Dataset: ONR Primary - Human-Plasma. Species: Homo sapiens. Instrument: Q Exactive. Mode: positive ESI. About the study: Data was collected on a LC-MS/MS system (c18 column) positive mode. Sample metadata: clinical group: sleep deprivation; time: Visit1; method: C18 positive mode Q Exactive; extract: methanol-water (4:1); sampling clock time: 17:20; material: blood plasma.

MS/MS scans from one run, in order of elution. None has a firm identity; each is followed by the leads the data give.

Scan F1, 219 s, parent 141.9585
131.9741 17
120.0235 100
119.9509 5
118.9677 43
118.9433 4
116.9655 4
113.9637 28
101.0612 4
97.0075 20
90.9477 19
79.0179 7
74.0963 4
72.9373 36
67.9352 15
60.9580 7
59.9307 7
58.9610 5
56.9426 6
Reads as inorganic or metal-containing ion.

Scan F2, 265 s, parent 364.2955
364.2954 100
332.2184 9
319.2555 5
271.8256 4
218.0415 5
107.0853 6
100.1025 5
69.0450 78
Best ion formula, uncertain: C21H38N3O2+.
Possible structures for C21H37N3O2 [M+H]+ (probability): amino (Z,12S)-12-imidazol-1-yloctadec-9-enoate, CCCCCCC(CC=CCCCCCCCC(=O)ON)n1ccnc1 (11%); other (89%)
Assigned peaks: 364.2954 C21H38N3O2+ (precursor); 107.0853 C8H11+; 69.0450 C3H5N2+

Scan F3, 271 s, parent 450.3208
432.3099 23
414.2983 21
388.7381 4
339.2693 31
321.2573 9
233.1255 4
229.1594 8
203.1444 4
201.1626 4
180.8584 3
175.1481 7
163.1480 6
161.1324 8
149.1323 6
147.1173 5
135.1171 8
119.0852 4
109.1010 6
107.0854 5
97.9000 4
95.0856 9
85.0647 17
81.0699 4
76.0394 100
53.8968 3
Likely Glycoursodeoxycholic acid, CC(CCC(=O)NCC(=O)O)C1CCC2C3C(O)CC4CC(O)CCC4(C)C3CCC12C or a close isomer (C26H43NO5, [M+H]+). Class: Steroids and steroid derivatives.
Assigned peaks: 432.3099 C26H42NO4+ loss of H2O; 414.2983 C26H40NO3+ loss of 2 H2O; 339.2693 C24H35O+; 321.2573 C24H33+; 229.1594 C16H21O+; 175.1481 C13H19+; 163.1480 C12H19+; 161.1324 C12H17+; 149.1323 C11H17+; 147.1173 C11H15+; 135.1171 C10H15+; 109.1010 C8H13+; 107.0854 C8H11+; 95.0856 C7H11+; 85.0647 C5H9O+; 81.0699 C6H9+; 76.0394 C2H6NO2+

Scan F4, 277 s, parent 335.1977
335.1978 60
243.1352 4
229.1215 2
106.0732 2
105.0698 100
Likely formula C19H22N6 ([M+H]+, ion C19H23N6+). A better scan would help confirm this.
Possible structures for C19H22N6 [M+H]+ (probability): 2-N,4-N-bis(2-phenylethyl)-1,3,5-triazine-2,4,6-triamine, Nc1nc(NCCc2ccccc2)nc(NCCc2ccccc2)n1 (5%); Cc1ccccc1CNc1nc(N)nc(NCc2ccccc2C)n1 (in silico) (4%); Cc1ccc(CNc2nc(N)nc(NCc3ccc(C)cc3)n2)cc1 (in silico) (3%); other (88%)
Assigned peaks: 335.1978 C19H23N6+ (precursor); 243.1352 C12H15N6+ loss of C7H8; 105.0698 C8H9+

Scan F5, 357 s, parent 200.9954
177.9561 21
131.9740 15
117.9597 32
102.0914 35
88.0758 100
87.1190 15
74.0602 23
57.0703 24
Reads as inorganic or metal-containing ion. A better scan would help confirm this.

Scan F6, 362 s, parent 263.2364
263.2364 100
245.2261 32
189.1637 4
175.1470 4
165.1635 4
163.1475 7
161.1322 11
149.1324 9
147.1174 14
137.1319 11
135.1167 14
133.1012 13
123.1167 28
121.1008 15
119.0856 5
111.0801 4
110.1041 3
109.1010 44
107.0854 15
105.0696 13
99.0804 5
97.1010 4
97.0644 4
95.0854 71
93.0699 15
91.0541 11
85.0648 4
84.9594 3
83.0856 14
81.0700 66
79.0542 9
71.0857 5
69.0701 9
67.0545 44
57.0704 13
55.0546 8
Composition C18H31O+; not identified further.
Assigned peaks: 263.2364 C18H31O+ (precursor); 245.2261 C18H29+ loss of H2O; 189.1637 C14H21+ loss of C4H10O; 165.1635 C12H21+ loss of C6H10O; 163.1475 C12H19+; 161.1322 C12H17+; 149.1324 C11H17+; 147.1174 C11H15+; 137.1319 C10H17+; 135.1167 C10H15+; 133.1012 C10H13+; 123.1167 C9H15+; 121.1008 C9H13+; 119.0856 C9H11+; 111.0801 C7H11O+; 109.1010 C8H13+; 107.0854 C8H11+; 105.0696 C8H9+; 99.0804 C6H11O+; 97.1010 C7H13+; 97.0644 C6H9O+; 95.0854 C7H11+; 93.0699 C7H9+; 91.0541 C7H7+; 85.0648 C5H9O+; 83.0856 C6H11+; 81.0700 C6H9+; 79.0542 C6H7+; 71.0857 C5H11+; 69.0701 C5H9+; 67.0545 C5H7+; 57.0704 C4H9+; 55.0546 C4H7+

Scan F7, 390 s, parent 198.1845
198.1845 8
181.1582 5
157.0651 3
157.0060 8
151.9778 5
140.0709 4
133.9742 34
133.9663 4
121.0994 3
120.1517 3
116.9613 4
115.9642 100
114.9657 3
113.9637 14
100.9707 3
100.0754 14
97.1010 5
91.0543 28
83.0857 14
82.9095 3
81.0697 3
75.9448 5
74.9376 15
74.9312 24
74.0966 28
Best ion formula, uncertain: C12H24NO+. The call may need more than this one scan. Much of the strong signal is not assigned to this ion.

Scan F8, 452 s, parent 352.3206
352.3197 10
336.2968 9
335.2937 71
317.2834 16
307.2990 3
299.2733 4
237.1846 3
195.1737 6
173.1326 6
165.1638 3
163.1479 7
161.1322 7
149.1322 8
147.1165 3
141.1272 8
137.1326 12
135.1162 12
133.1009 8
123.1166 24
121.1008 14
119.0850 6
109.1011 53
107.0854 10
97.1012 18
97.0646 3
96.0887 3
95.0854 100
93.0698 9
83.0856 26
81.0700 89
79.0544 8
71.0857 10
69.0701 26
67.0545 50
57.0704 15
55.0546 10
A weak lead: FA 22:3, C22H38O2, [M+NH4]+.
Assigned peaks: 352.3197 C22H42NO2+ (precursor); 335.2937 C22H39O2+ loss of NH3; 317.2834 C22H37O+ loss of H2O + NH3; 195.1737 C13H23O+; 173.1326 C13H17+; 163.1479 C12H19+; 161.1322 C12H17+; 149.1322 C11H17+; 141.1272 C9H17O+; 137.1326 C10H17+; 135.1162 C10H15+; 133.1009 C10H13+; 123.1166 C9H15+; 121.1008 C9H13+; 119.0850 C9H11+; 109.1011 C8H13+; 107.0854 C8H11+; 97.1012 C7H13+; 95.0854 C7H11+; 93.0698 C7H9+; 83.0856 C6H11+; 81.0700 C6H9+; 79.0544 C6H7+; 71.0857 C5H11+; 69.0701 C5H9+; 67.0545 C5H7+; 57.0704 C4H9+; 55.0546 C4H7+

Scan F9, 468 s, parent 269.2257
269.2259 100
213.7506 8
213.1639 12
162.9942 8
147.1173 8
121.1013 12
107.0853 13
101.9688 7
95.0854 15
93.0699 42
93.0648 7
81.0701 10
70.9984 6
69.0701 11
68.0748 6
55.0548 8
Best ion formula, uncertain: C20H29+.
Assigned peaks: 269.2259 C20H29+ (precursor); 213.1639 C16H21+ loss of C4H8; 147.1173 C11H15+; 121.1013 C9H13+; 107.0853 C8H11+; 95.0854 C7H11+; 93.0699 C7H9+; 81.0701 C6H9+; 69.0701 C5H9+; 55.0548 C4H7+

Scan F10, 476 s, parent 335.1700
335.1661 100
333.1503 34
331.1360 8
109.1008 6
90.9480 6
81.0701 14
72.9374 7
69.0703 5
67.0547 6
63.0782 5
Fragments with one fitting formula: 109.1008 C8H13+, 81.0701 C6H9+, 69.0703 C5H9+, 67.0547 C5H7+.

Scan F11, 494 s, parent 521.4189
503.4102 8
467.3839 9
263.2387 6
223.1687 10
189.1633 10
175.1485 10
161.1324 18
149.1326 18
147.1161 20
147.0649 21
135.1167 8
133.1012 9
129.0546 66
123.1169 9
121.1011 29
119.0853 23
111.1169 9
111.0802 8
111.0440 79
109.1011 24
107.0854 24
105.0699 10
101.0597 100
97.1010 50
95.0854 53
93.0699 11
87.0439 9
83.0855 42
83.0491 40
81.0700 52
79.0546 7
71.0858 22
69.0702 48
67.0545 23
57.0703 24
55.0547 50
Best ion formula, uncertain: C32H57O5+. A better scan would help confirm this.
Assigned peaks: 503.4102 C32H55O4+ loss of H2O; 223.1687 C14H23O2+; 189.1633 C14H21+; 175.1485 C13H19+; 161.1324 C12H17+; 149.1326 C11H17+; 147.1161 C11H15+; 147.0649 C6H11O4+; 135.1167 C10H15+; 133.1012 C10H13+; 129.0546 C6H9O3+; 123.1169 C9H15+; 121.1011 C9H13+; 119.0853 C9H11+; 111.1169 C8H15+; 111.0802 C7H11O+; 111.0440 C6H7O2+; 109.1011 C8H13+; 107.0854 C8H11+; 105.0699 C8H9+; 101.0597 C5H9O2+; 97.1010 C7H13+; 95.0854 C7H11+; 93.0699 C7H9+; 87.0439 C4H7O2+; 83.0855 C6H11+; 83.0491 C5H7O+; 81.0700 C6H9+; 79.0546 C6H7+; 71.0858 C5H11+; 69.0702 C5H9+; 67.0545 C5H7+; 57.0703 C4H9+; 55.0547 C4H7+

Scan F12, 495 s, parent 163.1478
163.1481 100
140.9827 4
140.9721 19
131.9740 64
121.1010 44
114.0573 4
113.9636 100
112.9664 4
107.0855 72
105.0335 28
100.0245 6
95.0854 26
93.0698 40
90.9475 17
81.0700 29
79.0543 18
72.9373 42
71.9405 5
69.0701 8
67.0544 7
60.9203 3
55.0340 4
Best ion formula, uncertain: C12H19+. A better scan would help confirm this.

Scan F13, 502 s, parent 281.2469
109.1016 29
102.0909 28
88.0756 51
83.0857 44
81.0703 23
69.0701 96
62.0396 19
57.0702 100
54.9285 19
Composition C18H33O2+; not identified further.
Possible structures for C18H36O4 [M+H-2H2O]+ (probability): 9,10-Dihydroxystearic acid, CCCCCCCCC(O)C(O)CCCCCCCC(=O)O (30%); 10,11-dihydroxy stearic acid, CCCCCCCC(O)C(O)CCCCCCCCC(=O)O (5%); 13,14-dihydroxy-octadecanoic acid, CCCCC(O)C(O)CCCCCCCCCCCC(=O)O (4%); other (61%)
Assigned peaks: 109.1016 C8H13+; 83.0857 C6H11+; 81.0703 C6H9+; 69.0701 C5H9+; 57.0702 C4H9+

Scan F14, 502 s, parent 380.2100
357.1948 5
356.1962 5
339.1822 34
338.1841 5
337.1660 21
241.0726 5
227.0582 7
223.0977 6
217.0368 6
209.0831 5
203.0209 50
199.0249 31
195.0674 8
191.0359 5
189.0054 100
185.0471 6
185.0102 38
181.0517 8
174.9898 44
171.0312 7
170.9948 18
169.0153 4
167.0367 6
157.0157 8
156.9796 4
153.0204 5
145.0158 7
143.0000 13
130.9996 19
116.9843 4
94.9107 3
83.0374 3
Reads as metal adduct ion.

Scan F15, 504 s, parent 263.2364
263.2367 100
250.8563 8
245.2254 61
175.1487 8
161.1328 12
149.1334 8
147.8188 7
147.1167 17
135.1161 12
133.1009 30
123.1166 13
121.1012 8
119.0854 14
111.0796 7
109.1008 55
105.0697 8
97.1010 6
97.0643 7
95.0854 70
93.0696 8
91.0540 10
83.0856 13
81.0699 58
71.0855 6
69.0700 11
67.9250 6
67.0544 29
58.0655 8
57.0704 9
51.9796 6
Composition C18H31O+; not identified further. Class: Fatty Acyls.
Assigned peaks: 263.2367 C18H31O+ (precursor); 245.2254 C18H29+ loss of H2O; 175.1487 C13H19+ loss of C5H12O; 161.1328 C12H17+; 147.1167 C11H15+; 135.1161 C10H15+; 133.1009 C10H13+; 123.1166 C9H15+; 121.1012 C9H13+; 119.0854 C9H11+; 111.0796 C7H11O+; 109.1008 C8H13+; 105.0697 C8H9+; 97.1010 C7H13+; 97.0643 C6H9O+; 95.0854 C7H11+; 93.0696 C7H9+; 91.0540 C7H7+; 83.0856 C6H11+; 81.0699 C6H9+; 71.0855 C5H11+; 69.0700 C5H9+; 67.0544 C5H7+; 57.0704 C4H9+
